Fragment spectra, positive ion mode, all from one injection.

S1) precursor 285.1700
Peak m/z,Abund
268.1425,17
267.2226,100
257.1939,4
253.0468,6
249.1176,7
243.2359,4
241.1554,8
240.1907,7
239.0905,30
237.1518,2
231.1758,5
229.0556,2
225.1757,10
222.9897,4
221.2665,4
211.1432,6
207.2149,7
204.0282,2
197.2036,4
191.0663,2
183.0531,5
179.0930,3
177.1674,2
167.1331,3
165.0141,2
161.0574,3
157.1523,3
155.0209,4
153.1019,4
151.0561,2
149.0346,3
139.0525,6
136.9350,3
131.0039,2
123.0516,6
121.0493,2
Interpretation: Ion formula C15H25O5+; adduct and structure open. This scan alone may not settle the call. Some main peaks are unassigned, so the spectrum may be mixed. It comes off at 5.0 min.

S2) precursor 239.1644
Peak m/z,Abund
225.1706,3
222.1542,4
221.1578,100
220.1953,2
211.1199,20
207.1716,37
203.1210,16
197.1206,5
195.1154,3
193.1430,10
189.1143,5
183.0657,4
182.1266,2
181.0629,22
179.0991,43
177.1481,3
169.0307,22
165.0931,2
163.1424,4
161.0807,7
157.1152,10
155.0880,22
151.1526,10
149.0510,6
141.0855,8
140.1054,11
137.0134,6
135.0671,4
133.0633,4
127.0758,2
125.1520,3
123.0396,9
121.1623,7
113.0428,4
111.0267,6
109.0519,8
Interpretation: Ion formula C14H23O3+; adduct and structure open. This scan alone may not settle the call. Some main peaks are unassigned, so the spectrum may be mixed. It comes off at 5.2 min.

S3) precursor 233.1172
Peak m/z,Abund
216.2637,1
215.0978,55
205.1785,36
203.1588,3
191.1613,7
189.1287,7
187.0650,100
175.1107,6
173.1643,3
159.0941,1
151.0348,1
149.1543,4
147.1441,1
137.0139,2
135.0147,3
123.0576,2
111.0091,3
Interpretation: Ion formula C14H17O3+; adduct and structure open. This scan alone may not settle the call. Some main peaks are unassigned, so the spectrum may be mixed. It comes off at 5.4 min.

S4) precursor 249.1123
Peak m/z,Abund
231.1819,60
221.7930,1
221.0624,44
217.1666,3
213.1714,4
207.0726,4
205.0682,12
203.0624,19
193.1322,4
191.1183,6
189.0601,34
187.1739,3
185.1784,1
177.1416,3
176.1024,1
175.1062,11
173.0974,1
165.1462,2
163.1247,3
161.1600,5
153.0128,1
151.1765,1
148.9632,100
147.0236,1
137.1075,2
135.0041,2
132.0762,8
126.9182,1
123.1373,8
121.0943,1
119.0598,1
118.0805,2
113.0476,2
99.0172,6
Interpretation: Ion formula C14H17O4+; adduct and structure open. This scan alone may not settle the call. Some main peaks are unassigned, so the spectrum may be mixed. It comes off at 5.4 min.

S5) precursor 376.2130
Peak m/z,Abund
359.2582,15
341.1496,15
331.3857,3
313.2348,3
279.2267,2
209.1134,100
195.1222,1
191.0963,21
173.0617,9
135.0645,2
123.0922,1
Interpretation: Ion formula C21H30NO5+; adduct and structure open. This scan alone may not settle the call. Some main peaks are unassigned, so the spectrum may be mixed. It comes off at 5.6 min.

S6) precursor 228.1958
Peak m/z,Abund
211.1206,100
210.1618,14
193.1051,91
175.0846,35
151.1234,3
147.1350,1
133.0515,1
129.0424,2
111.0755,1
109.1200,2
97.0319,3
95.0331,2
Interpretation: Ion formula C13H26NO2+; adduct and structure open. This scan alone may not settle the call. Some main peaks are unassigned, so the spectrum may be mixed. It comes off at 5.9 min.

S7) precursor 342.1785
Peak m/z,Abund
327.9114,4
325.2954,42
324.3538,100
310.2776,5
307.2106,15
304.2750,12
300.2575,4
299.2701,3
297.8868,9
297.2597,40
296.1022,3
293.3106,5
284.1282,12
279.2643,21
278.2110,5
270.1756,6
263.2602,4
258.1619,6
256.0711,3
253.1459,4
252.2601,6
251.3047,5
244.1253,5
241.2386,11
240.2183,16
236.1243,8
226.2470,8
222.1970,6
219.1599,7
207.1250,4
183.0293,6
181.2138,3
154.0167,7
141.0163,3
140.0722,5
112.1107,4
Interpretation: Tentative composition C17H25N3NaO3+. This ion alone may not settle the call. Some main peaks are unassigned, so the spectrum may be mixed. It comes off at 6.0 min.

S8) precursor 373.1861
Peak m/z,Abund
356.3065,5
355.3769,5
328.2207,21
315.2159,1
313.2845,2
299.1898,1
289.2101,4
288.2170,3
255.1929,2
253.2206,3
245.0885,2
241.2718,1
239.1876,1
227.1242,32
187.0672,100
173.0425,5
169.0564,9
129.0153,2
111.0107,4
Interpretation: Ion formula C18H29O8+; adduct and structure open. This scan alone may not settle the call. Some main peaks are unassigned, so the spectrum may be mixed. It comes off at 6.4 min.

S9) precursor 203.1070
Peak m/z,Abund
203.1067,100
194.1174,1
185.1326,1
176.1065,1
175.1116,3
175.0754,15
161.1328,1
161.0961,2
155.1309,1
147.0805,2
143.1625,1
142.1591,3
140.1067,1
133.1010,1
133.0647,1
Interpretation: Tentative composition C13H15O2+. The call may need more than this one scan. It comes off at 6.4 min.

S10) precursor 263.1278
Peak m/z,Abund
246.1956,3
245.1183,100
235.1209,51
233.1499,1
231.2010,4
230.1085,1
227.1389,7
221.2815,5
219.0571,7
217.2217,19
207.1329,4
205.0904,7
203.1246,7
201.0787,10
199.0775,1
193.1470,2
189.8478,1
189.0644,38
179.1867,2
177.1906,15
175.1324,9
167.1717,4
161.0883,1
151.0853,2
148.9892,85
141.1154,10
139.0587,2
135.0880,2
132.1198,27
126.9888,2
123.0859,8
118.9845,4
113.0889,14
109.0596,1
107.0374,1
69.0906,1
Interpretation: Tentative composition C15H19O4+. Some main peaks are unassigned, so the spectrum may be mixed. It comes off at 6.6 min.

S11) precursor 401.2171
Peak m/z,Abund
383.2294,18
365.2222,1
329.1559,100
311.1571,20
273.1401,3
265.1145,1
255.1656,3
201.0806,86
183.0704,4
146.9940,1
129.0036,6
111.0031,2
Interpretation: Ion formula C20H33O8+; adduct and structure open. This scan alone may not settle the call. Some main peaks are unassigned, so the spectrum may be mixed. It comes off at 6.8 min.

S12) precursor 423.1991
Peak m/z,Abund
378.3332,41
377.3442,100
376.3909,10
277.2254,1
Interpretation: Ion formula C20H32NaO8+; adduct and structure open. This ion alone may not settle the call. Some main peaks are unassigned, so the spectrum may be mixed. It comes off at 6.9 min.

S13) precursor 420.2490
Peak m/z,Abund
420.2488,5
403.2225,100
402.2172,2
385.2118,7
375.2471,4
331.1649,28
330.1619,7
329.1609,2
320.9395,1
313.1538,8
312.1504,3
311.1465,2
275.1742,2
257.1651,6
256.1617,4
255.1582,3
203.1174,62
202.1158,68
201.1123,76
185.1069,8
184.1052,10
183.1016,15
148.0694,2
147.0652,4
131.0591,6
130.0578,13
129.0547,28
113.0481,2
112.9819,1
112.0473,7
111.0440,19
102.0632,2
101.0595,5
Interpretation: Mass differences fit NH3 to 403.2225. Low-mass fragments fit 129.0547 C6H9O3+, 111.0440 C6H7O2+, 101.0595 C5H9O2+. It comes off at 6.9 min.

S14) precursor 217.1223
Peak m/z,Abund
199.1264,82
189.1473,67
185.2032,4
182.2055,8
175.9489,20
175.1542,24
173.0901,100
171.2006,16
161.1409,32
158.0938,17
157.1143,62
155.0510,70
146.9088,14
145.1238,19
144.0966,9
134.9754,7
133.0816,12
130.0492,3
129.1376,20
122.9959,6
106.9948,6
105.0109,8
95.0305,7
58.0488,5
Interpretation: Ion formula C14H17O2+; adduct and structure open. This scan alone may not settle the call. Some main peaks are unassigned, so the spectrum may be mixed. It comes off at 7.3 min.

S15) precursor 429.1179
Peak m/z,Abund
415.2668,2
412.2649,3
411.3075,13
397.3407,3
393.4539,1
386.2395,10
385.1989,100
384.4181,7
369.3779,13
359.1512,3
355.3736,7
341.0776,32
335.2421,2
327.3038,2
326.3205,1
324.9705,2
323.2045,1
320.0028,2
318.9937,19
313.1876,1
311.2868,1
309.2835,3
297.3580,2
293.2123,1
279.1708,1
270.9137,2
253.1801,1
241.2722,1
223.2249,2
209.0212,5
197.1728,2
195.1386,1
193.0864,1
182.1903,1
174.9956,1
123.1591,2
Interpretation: Ion formula C22H21O9+; adduct and structure open. This scan alone may not settle the call. Some main peaks are unassigned, so the spectrum may be mixed. It comes off at 7.3 min.

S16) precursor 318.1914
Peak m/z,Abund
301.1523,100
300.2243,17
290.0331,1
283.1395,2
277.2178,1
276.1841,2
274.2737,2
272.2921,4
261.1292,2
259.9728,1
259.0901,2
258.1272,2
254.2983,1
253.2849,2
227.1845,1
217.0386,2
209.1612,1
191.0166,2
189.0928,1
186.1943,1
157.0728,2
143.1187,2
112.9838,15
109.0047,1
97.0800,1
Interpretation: Tentative composition C15H28NO6+. This scan alone may not settle the call. It comes off at 7.7 min.

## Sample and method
Organism: Homo sapiens
Acquired on: LTQ Orbitrap Velos
Material: primary lung fibroblasts
Time: 12 h
Method: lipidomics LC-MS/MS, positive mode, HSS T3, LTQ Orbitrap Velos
Treatment: icMERS-CoV infection
Project: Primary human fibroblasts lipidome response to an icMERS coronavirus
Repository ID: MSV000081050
